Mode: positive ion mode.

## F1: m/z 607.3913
m/z 57.0692 height 11.68 assignment C4H9+
m/z 105.0685 height 4.60
m/z 114.0535 height 5.73
m/z 147.1168 height 4.03 assignment C11H15+
m/z 157.0973 height 4.29
m/z 163.0367 height 7.67
m/z 194.1177 height 11.87
m/z 327.0779 height 27.73 assignment C18H16O4P+
m/z 351.1921 height 3.90
m/z 383.1406 height 45.97 assignment C22H24O4P+
m/z 384.1440 height 6.04
m/z 439.2030 height 67.77 assignment C26H32O4P+
m/z 440.2068 height 10.35
m/z 453.3069 height 8.84
m/z 467.3857 height 16.76
m/z 481.3019 height 10.72
m/z 495.2660 height 100.00 assignment C30H40O4P+
m/z 496.2692 height 18.10
m/z 551.3291 height 52.98 assignment C34H48O4P+
m/z 552.3323 height 11.65
-> Ion C38H56O4P+, likely [M+H]+ of C38H55O4P; structure open. Likely class: Organic phosphoric acids and derivatives. tR 10.5 min.
Possible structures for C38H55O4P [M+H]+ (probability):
CC(C)(C)c1ccc(OP(=O)(Oc2ccc(C(C)(C)C)cc2C(C)(C)C)Oc2ccc(C(C)(C)C)cc2C(C)(C)C)cc1 (in silico) 0.20
not listed 0.80

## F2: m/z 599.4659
m/z 59.0494 height 17.88 assignment C3H7O+
m/z 67.0544 height 48.00 assignment C5H7+
m/z 69.0700 height 15.77 assignment C5H9+
m/z 81.0701 height 43.04 assignment C6H9+
m/z 83.0856 height 22.64 assignment C6H11+
m/z 95.0492 height 23.30 assignment C6H7O+
m/z 95.0856 height 53.91 assignment C7H11+
m/z 105.0697 height 16.77 assignment C8H9+
m/z 107.0855 height 25.54 assignment C8H11+
m/z 109.1013 height 100.00 assignment C8H13+
m/z 119.0856 height 20.36 assignment C9H11+
m/z 121.1014 height 17.25 assignment C9H13+
m/z 123.0440 height 42.99 assignment C7H7O2+
m/z 133.1012 height 21.14 assignment C10H13+
m/z 135.1168 height 15.33 assignment C10H15+
m/z 147.1167 height 23.33 assignment C11H15+
m/z 155.0701 height 37.04 assignment C8H11O3+
m/z 187.1480 height 21.95 assignment C14H19+
m/z 189.1640 height 24.43 assignment C14H21+
m/z 203.1066 height 22.86 assignment C13H15O2+
m/z 235.1327 height 46.53 assignment C14H19O3+
m/z 255.1372 height 9.64 assignment C17H19O2+
m/z 261.1487 height 14.25 assignment C16H21O3+
m/z 287.1638 height 18.48 assignment C18H23O3+
m/z 293.1900 height 15.42 assignment C21H25O+
m/z 311.2018 height 15.09
m/z 343.2268 height 85.40 assignment C22H31O3+
m/z 344.2292 height 16.02
-> Tentative composition C38H63O5+. tR 10.6 min.

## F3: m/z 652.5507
m/z 55.0546 height 10.56 assignment C4H7+
m/z 57.0702 height 12.21 assignment C4H9+
m/z 67.0544 height 32.20 assignment C5H7+
m/z 69.0700 height 24.24 assignment C5H9+
m/z 71.0856 height 13.61 assignment C5H11+
m/z 79.0544 height 8.63 assignment C6H7+
m/z 81.0699 height 49.34 assignment C6H9+
m/z 83.0855 height 24.65 assignment C6H11+
m/z 93.0699 height 15.55 assignment C7H9+
m/z 95.0856 height 46.41 assignment C7H11+
m/z 97.1012 height 18.90 assignment C7H13+
m/z 107.0856 height 12.19 assignment C8H11+
m/z 109.1013 height 29.13 assignment C8H13+
m/z 121.1013 height 16.75 assignment C9H13+
m/z 123.1169 height 15.42 assignment C9H15+
m/z 133.1013 height 8.89 assignment C10H13+
m/z 135.1168 height 10.75 assignment C10H15+
m/z 147.1169 height 10.47 assignment C11H15+
m/z 161.1325 height 8.77 assignment C12H17+
m/z 213.1485 height 8.03 assignment C12H21O3+
m/z 245.2263 height 11.46 assignment C18H29+
m/z 263.2371 height 17.07 assignment C18H31O+
m/z 337.2737 height 100.00 assignment C21H37O3+
m/z 338.2773 height 11.38
m/z 339.2890 height 14.21 assignment C21H39O3+
m/z 355.2843 height 25.44 assignment C21H39O4+
m/z 599.5043 height 13.29 assignment C39H67O4+
m/z 617.5136 height 31.54 assignment C39H69O5+
-> Tentative composition C39H74NO6+. tR 10.5 min.

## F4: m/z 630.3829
m/z 57.0701 height 3.27 assignment C4H9+
m/z 67.0543 height 7.89 assignment C5H7+
m/z 69.0699 height 2.93 assignment C5H9+
m/z 71.0854 height 3.17 assignment C5H11+
m/z 81.0700 height 8.11 assignment C6H9+
m/z 83.0857 height 3.41 assignment C6H11+
m/z 93.0701 height 2.35 assignment C7H9+
m/z 95.0857 height 7.90 assignment C7H11+
m/z 97.1013 height 2.25 assignment C7H13+
m/z 107.0855 height 2.76 assignment C8H11+
m/z 109.1011 height 32.28 assignment C8H13+
m/z 119.0856 height 2.60 assignment C9H11+
m/z 121.1010 height 3.31 assignment C9H13+
m/z 123.0441 height 2.89 assignment C7H7O2+
m/z 123.1168 height 2.12 assignment C9H15+
m/z 133.1010 height 3.81 assignment C10H13+
m/z 141.0547 height 3.55 assignment C7H9O3+
m/z 145.1013 height 2.49 assignment C11H13+
m/z 147.1174 height 6.92 assignment C11H15+
m/z 177.0881 height 2.20 assignment C9H14NaO2+
m/z 187.1477 height 2.78 assignment C14H19+
m/z 189.1633 height 3.09 assignment C14H21+
m/z 311.2003 height 8.29 assignment C21H27O2+
m/z 319.2246 height 3.00 assignment C18H32NaO3+
m/z 329.2111 height 44.21 assignment C21H29O3+
m/z 330.2142 height 3.80
m/z 375.2524 height 2.26
m/z 630.3828 height 100.00 assignment C31H53N5NaO7+ precursor
-> Ion C31H53N5NaO7+, likely [M+Na]+ of C31H53N5O7; structure open. A better scan would help confirm this. tR 10.5 min.

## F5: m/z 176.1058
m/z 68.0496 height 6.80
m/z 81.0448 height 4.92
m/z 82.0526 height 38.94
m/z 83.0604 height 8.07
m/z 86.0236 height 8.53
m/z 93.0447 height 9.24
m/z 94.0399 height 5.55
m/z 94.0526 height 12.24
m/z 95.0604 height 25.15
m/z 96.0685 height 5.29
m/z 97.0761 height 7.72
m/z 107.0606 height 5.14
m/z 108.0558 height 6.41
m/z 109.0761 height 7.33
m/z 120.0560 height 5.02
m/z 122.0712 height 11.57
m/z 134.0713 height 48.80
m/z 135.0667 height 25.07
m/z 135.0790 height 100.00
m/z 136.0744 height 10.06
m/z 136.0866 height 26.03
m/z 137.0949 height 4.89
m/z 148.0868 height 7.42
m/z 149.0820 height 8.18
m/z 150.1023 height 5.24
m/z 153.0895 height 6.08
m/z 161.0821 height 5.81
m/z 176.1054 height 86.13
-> By mass alone: 161.0821 C8H9N4+, 149.0820 C7H9N4+, 148.0868 C8H10N3+, 136.0866 C7H10N3+, 135.0667 C6H7N4+, 134.0713 C7H8N3+, 122.0712 C6H8N3+, 120.0560 C6H6N3+, 109.0761 C6H9N2+, 108.0558 C5H6N3+, 107.0606 C6H7N2+, 68.0496 C4H6N+. tR 10.7 min.

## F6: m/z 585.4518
m/z 62.0603 height 15.26
m/z 67.0544 height 9.91 assignment C5H7+
m/z 81.0700 height 7.70 assignment C6H9+
m/z 95.0492 height 9.91 assignment C6H7O+
m/z 95.0856 height 6.77 assignment C7H11+
m/z 105.0699 height 7.59 assignment C8H9+
m/z 107.0856 height 8.81 assignment C8H11+
m/z 109.1012 height 100.00 assignment C8H13+
m/z 119.0856 height 12.76 assignment C9H11+
m/z 123.0441 height 11.52 assignment C7H7O2+
m/z 133.1012 height 11.66 assignment C10H13+
m/z 141.0547 height 14.39 assignment C7H9O3+
m/z 145.1012 height 12.67 assignment C11H13+
m/z 147.1168 height 17.85 assignment C11H15+
m/z 159.1167 height 7.49 assignment C12H15+
m/z 187.1482 height 13.54 assignment C14H19+
m/z 189.1638 height 16.70 assignment C14H21+
m/z 201.1637 height 7.34 assignment C15H21+
m/z 221.1172 height 8.30 assignment C13H17O3+
m/z 247.1327 height 14.86 assignment C15H19O3+
m/z 273.1485 height 11.16 assignment C17H21O3+
m/z 293.1900 height 11.25 assignment C21H25O+
m/z 304.2633 height 12.55
m/z 306.2791 height 24.68
m/z 307.2834 height 6.92
m/z 311.2003 height 22.99 assignment C21H27O2+
m/z 329.2110 height 85.69 assignment C21H29O3+
m/z 330.2142 height 9.67
-> Ion C37H61O5+, likely [M+H]+ of C37H60O5; structure open. tR 10.5 min.

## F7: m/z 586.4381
m/z 57.0702 height 5.07 assignment C4H9+
m/z 306.1251 height 9.07 assignment C16H21NO3P+
m/z 362.1877 height 24.22 assignment C20H29NO3P+
m/z 418.2503 height 46.46 assignment C24H37NO3P+
m/z 419.2535 height 6.36
m/z 474.3128 height 100.00 assignment C28H45NO3P+
m/z 475.3161 height 16.33
m/z 530.3758 height 45.90 assignment C32H53NO3P+
m/z 531.3790 height 8.50
m/z 586.4378 height 23.11 assignment C36H61NO3P+ precursor
-> Ion C36H61NO3P+, likely [M+H]+ of C36H60NO3P; structure open. tR 10.6 min.
Possible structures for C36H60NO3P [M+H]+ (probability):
CCCCN(CCCC)P(=O)(Oc1ccc(C(C)(C)C)cc1C(C)(C)C)Oc1ccc(C(C)(C)C)cc1C(C)(C)C (in silico) 0.11
CC(C)(C)c1cc(C(C)(C)C)c(OP(N)(=O)Oc2c(C(C)(C)C)cc(C(C)(C)C)cc2C(C)(C)C)c(C(C)(C)C)c1 (in silico) 0.03
not listed 0.86

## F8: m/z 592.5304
m/z 55.0545 height 11.59 assignment C4H7+
m/z 57.0703 height 22.11 assignment C4H9+
m/z 67.0544 height 20.81 assignment C5H7+
m/z 69.0700 height 29.83 assignment C5H9+
m/z 71.0855 height 17.38 assignment C5H11+
m/z 79.0543 height 14.81 assignment C6H7+
m/z 81.0700 height 36.23 assignment C6H9+
m/z 83.0855 height 24.93 assignment C6H11+
m/z 85.1013 height 12.38 assignment C6H13+
m/z 93.0700 height 13.57 assignment C7H9+
m/z 95.0856 height 39.60 assignment C7H11+
m/z 97.1012 height 20.69 assignment C7H13+
m/z 105.0699 height 19.10 assignment C8H9+
m/z 107.0857 height 14.26 assignment C8H11+
m/z 109.1013 height 25.42 assignment C8H13+
m/z 119.0856 height 11.41 assignment C9H11+
m/z 133.1013 height 12.18 assignment C10H13+
m/z 147.1169 height 15.43 assignment C11H15+
m/z 259.2422 height 20.95 assignment C19H31+
m/z 262.2530 height 11.74 assignment C18H32N+
m/z 276.2687 height 100.00 assignment C19H34N+
m/z 280.2638 height 63.18 assignment C18H34NO+
m/z 294.2796 height 11.08 assignment C19H36NO+
m/z 376.3214 height 18.91 assignment C24H42NO2+
m/z 510.5031 height 12.73 assignment C36H64N+
m/z 526.4993 height 12.30 assignment C36H64NO+
m/z 538.4988 height 25.95 assignment C37H64NO+
m/z 556.5076 height 31.57 assignment C37H66NO2+
-> Tentative composition C37H70NO4+. tR 10.6 min.

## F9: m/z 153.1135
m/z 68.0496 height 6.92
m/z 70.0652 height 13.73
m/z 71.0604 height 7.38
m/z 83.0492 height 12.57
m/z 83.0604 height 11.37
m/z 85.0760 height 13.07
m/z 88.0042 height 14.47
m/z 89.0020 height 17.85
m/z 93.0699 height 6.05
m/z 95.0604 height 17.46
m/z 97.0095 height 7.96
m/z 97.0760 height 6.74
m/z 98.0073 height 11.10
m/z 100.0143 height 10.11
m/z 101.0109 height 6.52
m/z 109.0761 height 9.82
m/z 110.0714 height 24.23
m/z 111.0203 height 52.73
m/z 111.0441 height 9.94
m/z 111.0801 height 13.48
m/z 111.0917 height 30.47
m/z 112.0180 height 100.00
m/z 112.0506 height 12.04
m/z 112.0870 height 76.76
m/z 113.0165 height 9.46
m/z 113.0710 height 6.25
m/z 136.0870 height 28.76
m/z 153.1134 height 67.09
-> Composition C7H13N4+; not identified further. tR 10.6 min.

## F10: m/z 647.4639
m/z 177.0522 height 10.74
m/z 493.4015 height 33.15 assignment C29H58KO3+
m/z 494.4044 height 5.93
m/z 647.4639 height 100.00 assignment C37H68KO6+ precursor
-> Tentative composition C37H68KO6+. tR 10.5 min.

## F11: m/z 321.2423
m/z 62.0603 height 10.59
m/z 69.0700 height 2.49 assignment C5H9+
m/z 71.0856 height 3.23 assignment C5H11+
m/z 81.0700 height 4.26 assignment C6H9+
m/z 93.0698 height 2.10 assignment C7H9+
m/z 95.0856 height 4.70 assignment C7H11+
m/z 97.1012 height 1.62
m/z 99.0805 height 1.75
m/z 107.0855 height 2.40 assignment C8H11+
m/z 109.0648 height 2.20 assignment C7H9O+
m/z 109.1010 height 2.77 assignment C8H13+
m/z 121.1013 height 4.12 assignment C9H13+
m/z 123.0805 height 7.87 assignment C8H11O+
m/z 133.1012 height 1.72
m/z 159.1172 height 1.85
m/z 163.1117 height 2.11 assignment C11H15O+
m/z 179.1431 height 50.78 assignment C12H19O+
m/z 180.1465 height 4.36
m/z 261.2209 height 2.27 assignment C18H29O+
m/z 265.1801 height 7.32 assignment C16H25O3+
m/z 285.1487 height 1.76
m/z 303.1573 height 2.28
m/z 303.2318 height 3.45 assignment C20H31O2+
m/z 321.2422 height 100.00 assignment C20H33O3+ precursor
-> A weak lead: FA 20:4;O, C20H32O3, [M+H]+. tR 10.5 min.

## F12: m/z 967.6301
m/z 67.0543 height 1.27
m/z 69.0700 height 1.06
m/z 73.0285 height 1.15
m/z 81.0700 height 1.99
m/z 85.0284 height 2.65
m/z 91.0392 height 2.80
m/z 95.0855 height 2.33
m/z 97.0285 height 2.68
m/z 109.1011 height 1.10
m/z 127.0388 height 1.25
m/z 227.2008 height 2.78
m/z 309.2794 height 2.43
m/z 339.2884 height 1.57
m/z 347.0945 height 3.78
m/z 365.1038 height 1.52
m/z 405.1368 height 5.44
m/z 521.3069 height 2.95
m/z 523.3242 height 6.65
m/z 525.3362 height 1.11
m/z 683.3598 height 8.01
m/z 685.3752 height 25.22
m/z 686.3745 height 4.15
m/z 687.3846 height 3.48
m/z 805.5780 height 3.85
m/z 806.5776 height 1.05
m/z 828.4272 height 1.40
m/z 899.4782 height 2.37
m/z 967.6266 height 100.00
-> Mass differences fit C6H10O5 to 805.5780. By mass alone: 97.0285 C5H5O2+, 95.0855 C7H11+, 91.0392 C3H7O3+, 85.0284 C4H5O2+, 81.0700 C6H9+, 67.0543 C5H7+. tR 10.7 min.

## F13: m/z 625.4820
m/z 67.0544 height 17.22 assignment C5H7+
m/z 69.0700 height 16.99 assignment C5H9+
m/z 81.0699 height 63.82 assignment C6H9+
m/z 93.0699 height 20.24 assignment C7H9+
m/z 95.0492 height 31.03 assignment C6H7O+
m/z 95.0856 height 64.45 assignment C7H11+
m/z 107.0856 height 38.89 assignment C8H11+
m/z 109.1012 height 49.80 assignment C8H13+
m/z 119.0856 height 26.17 assignment C9H11+
m/z 121.1012 height 41.99 assignment C9H13+
m/z 123.0441 height 100.00 assignment C7H7O2+
m/z 133.1013 height 16.43 assignment C10H13+
m/z 135.1169 height 34.40 assignment C10H15+
m/z 147.1168 height 14.21 assignment C11H15+
m/z 155.0702 height 17.03 assignment C8H11O3+
m/z 185.0962 height 16.14 assignment C13H13O+
m/z 189.1641 height 14.14 assignment C14H21+
m/z 191.1795 height 33.81 assignment C14H23+
m/z 203.1068 height 17.36 assignment C13H15O2+
m/z 211.1118 height 13.93 assignment C15H15O+
m/z 225.1275 height 15.48 assignment C16H17O+
m/z 295.2057 height 23.25 assignment C21H27O+
m/z 313.2165 height 27.42 assignment C21H29O2+
m/z 345.2423 height 18.79 assignment C22H33O3+
m/z 363.2527 height 43.73 assignment C22H35O4+
m/z 471.4193 height 20.00 assignment C32H55O2+
m/z 593.4572 height 14.73 assignment C39H61O4+
m/z 625.4818 height 53.66 assignment C40H65O5+ precursor
-> Tentative composition C40H65O5+. A better scan would help confirm this. tR 10.5 min.

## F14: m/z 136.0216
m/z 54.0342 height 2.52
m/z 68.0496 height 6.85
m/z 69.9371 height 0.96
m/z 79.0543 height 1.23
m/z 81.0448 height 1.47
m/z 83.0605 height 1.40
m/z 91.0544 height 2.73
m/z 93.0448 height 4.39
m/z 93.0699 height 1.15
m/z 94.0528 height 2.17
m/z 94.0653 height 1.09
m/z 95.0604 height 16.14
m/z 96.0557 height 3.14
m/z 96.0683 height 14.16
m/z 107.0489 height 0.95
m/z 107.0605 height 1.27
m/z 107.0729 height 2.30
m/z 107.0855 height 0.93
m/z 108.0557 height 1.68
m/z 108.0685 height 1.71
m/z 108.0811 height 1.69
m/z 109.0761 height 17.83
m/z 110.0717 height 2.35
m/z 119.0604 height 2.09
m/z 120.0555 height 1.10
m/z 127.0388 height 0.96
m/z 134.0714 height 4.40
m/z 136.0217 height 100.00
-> Tentative composition C7H6NS+. This spectrum alone may not be enough to confirm it. tR 10.6 min.

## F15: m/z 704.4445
m/z 57.0702 height 1.50 assignment C4H9+
m/z 67.0543 height 2.40 assignment C5H7+
m/z 69.0699 height 1.31 assignment C5H9+
m/z 69.9242 height 0.87
m/z 71.0857 height 0.92 assignment C5H11+
m/z 79.0544 height 0.73 assignment C6H7+
m/z 81.0699 height 2.97 assignment C6H9+
m/z 89.0595 height 0.85
m/z 93.0700 height 1.42 assignment C7H9+
m/z 95.0856 height 2.46 assignment C7H11+
m/z 97.0762 height 1.14 assignment C5H9N2+
m/z 107.0854 height 0.85 assignment C8H11+
m/z 109.1013 height 1.49 assignment C8H13+
m/z 121.1010 height 1.25 assignment C9H13+
m/z 127.1116 height 0.80 assignment C8H15O+
m/z 147.1167 height 0.84 assignment C11H15+
m/z 159.1177 height 0.73 assignment C12H15+
m/z 177.0882 height 1.24 assignment C9H14NaO2+
m/z 210.1486 height 3.12 assignment C12H20NO2+
m/z 232.1308 height 4.70 assignment C12H19NNaO2+
m/z 350.1935 height 17.48
m/z 351.1974 height 0.95
m/z 407.2787 height 5.66 assignment C24H39O5+
m/z 463.3795 height 0.80 assignment C29H51O4+
m/z 477.2942 height 0.79 assignment C24H42N2NaO6+
m/z 543.4013 height 4.64
m/z 577.3466 height 6.10
m/z 704.4446 height 100.00 assignment C36H63N3NaO9+ precursor
-> [M+Na]+ of C36H63N3O9; a weak lead is Enniatin A2, CCC(C)C1C(=O)OC(C(C)C)C(=O)N(C)C(C(C)CC)C(=O)OC(C(C)C)C(=O)N(C)C(CC(C)C)C(=O)OC(C(C)C)C(=O)N1C or something close to it. tR 10.5 min.
Possible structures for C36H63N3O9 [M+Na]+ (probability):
Enniatin A, CCC(C)C1C(=O)OC(C(C)C)C(=O)N(C)C(C(C)CC)C(=O)OC(C(C)C)C(=O)N(C)C(C(C)CC)C(=O)OC(C(C)C)C(=O)N1C 0.31
Enniatin C, CC(C)CC1C(=O)OC(C(C)C)C(=O)N(C)C(CC(C)C)C(=O)OC(C(C)C)C(=O)N(C)C(CC(C)C)C(=O)OC(C(C)C)C(=O)N1C 0.13
Enniatin A2, CCC(C)C1C(=O)OC(C(C)C)C(=O)N(C)C(C(C)CC)C(=O)OC(C(C)C)C(=O)N(C)C(CC(C)C)C(=O)OC(C(C)C)C(=O)N1C 0.06
not listed 0.50

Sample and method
Instrument: Q Exactive
Preparation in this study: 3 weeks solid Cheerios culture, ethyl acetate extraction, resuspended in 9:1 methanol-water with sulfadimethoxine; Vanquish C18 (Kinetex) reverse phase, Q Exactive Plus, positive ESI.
Run type: pooled QC
Method: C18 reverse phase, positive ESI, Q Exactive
Study: Chemical and Genetic Fungal Diversity
Keywords: LCMS, ALTERNARIA
